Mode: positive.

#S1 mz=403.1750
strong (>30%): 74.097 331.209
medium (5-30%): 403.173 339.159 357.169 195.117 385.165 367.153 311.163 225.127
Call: Likely formula C22H26O7 ([M+H]+, ion C22H27O7+). Much of the strong signal is not assigned to this ion. RT 5.7 min.

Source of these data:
Source given for the study: environmental samples
MS platform: Q Exactive HF
Preparation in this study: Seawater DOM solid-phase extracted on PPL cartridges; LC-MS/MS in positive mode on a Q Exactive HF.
Setting: incubation experiment E2
Material: seawater dissolved organic matter
Method: LC-MS/MS positive mode, Q Exactive HF
Extract: PPL solid-phase extraction
Dataset: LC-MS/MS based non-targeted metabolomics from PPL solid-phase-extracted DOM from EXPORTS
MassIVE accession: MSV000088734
